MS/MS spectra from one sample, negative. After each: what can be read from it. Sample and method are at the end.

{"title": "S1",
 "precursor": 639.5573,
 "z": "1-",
 "peaks": [[281.249,100,"C18H33O2-"]]}
Annotation: Best ion formula, uncertain: C39H75O6-. RT = 7.4 min CE 30.

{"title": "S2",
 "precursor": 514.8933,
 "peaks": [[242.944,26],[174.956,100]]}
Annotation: Likely inorganic or metal-containing ion. RT = 7.4 min CE 30.

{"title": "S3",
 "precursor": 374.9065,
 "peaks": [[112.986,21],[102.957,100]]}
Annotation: Likely inorganic or metal-containing ion. RT = 7.4 min CE 30.

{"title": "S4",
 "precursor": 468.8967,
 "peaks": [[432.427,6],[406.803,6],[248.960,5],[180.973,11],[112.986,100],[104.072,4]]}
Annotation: Reads as salt cluster ion (C7H3O10F6Na3K-). RT = 7.4 min CE 30.

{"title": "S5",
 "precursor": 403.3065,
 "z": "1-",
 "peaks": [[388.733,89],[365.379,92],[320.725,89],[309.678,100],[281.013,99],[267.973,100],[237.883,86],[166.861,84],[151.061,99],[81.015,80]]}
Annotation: Best ion formula, uncertain: C22H43O6-. Some main peaks are unassigned, so the spectrum may be mixed. RT = 7.4 min CE 30.

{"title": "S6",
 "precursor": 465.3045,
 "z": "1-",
 "peaks": [[465.305,100,"C27H45O4S- (precursor)"],[453.066,2],[356.897,2],[192.929,2],[184.172,2],[179.184,2],[146.923,4],[96.960,16,"HO4S-"]]}
Annotation: C27H45O4S-; most likely C27H46O4S as [M-H]-. No structure assigned. A better scan would help confirm this. RT = 7.4 min CE 30.
Structure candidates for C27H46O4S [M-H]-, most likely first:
cholesterol sulfate, CC(C)CCCC(C)C1CCC2C3CC=C4CC(OS(=O)(=O)O)CCC4(C)C3CCC12C (0.37)
CC(CCC(C)(C)C)C1CCC2C3CC=C4CC(OS(=O)(=O)O)CCC4(C)C3CCC12C (0.12)
CC(C)CCCC(C)C1CC2C3CC=C4CC(OS(=O)(=O)O)CCC4(C)C3CCC2(C)C1 (0.09)
CC(C)CCCC(C)C1CCC2C3CC=C4CCCC(OS(=O)(=O)O)C4(C)C3CCC12C (0.06)
CCCCCCCCC1CCC2C3CC=C4CC(OS(=O)(=O)O)CCC4(C)C3CCC12C (0.04)
other (0.32)

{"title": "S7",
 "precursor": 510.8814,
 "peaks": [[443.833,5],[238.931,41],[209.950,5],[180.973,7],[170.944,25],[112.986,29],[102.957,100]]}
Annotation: Likely inorganic or metal-containing ion. RT = 7.4 min CE 30.

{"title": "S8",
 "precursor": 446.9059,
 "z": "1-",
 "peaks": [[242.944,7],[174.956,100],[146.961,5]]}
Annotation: Likely inorganic or metal-containing ion. A better scan would help confirm this. RT = 7.4 min CE 30.

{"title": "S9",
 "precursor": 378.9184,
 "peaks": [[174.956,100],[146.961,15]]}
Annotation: Likely inorganic or metal-containing ion. RT = 7.4 min CE 30.

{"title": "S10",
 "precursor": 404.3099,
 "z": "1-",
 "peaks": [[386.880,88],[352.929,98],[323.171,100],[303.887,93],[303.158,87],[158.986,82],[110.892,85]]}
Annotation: Best ion formula, uncertain: C22H43O6-. The selected precursor is its M+1 isotope peak. RT = 7.4 min CE 30.

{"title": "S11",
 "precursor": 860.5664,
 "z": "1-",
 "peaks": [[800.544,26,"C43H79NO10P- (loss of C2H4O2)"],[680.425,17],[562.145,19],[546.909,16],[512.371,17,"C25H55NO7P-"],[503.858,19],[407.293,18,"C21H44O5P-"],[379.251,20],[311.222,47,"C18H31O4-"],[287.341,20],[281.249,100,"C18H33O2-"],[279.233,52,"C18H31O2-"],[216.899,19],[179.057,21,"C6H11O6-"],[178.824,21],[174.134,16]]}
Annotation: A weak lead: PS 37:2, C43H80NO10P, [M+CH3COO]-. RT = 7.4 min CE 30.

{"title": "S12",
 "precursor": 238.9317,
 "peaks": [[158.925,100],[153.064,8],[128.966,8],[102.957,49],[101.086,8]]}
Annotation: Likely inorganic or metal-containing ion. A better scan would help confirm this. RT = 7.5 min CE 30.

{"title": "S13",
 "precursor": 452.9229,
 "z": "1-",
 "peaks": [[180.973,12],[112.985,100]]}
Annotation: Reads as salt cluster ion (C7H7O14Na6-). RT = 7.5 min CE 30.

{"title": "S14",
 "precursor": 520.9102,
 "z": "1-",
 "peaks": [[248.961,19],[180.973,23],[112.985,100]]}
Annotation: Likely inorganic or metal-containing ion. RT = 7.5 min CE 30.

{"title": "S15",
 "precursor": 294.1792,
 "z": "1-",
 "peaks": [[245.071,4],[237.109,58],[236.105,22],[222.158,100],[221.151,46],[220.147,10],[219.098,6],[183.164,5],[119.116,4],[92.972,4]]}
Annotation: Ion formula C17H25O4-; adduct and structure open. The selected precursor is its M+1 isotope peak. RT = 7.5 min CE 30.

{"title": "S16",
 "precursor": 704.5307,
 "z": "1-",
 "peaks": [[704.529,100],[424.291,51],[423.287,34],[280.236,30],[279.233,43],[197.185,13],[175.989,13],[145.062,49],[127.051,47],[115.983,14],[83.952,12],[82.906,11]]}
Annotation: Best ion formula, uncertain: C41H71N2O7-. The selected precursor is its M+1 isotope peak. RT = 7.5 min CE 30.

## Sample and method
Organism: Helicoverpa armigera
Instrument: Thermo Fusion Tribrid Orbitrap
Treatment: artificial diet (control)
Time: mid response (12-24 h)
Method: negative mode
Material: whole larvae
Medium: artificial diet
This injection: sample source: Mid
Study: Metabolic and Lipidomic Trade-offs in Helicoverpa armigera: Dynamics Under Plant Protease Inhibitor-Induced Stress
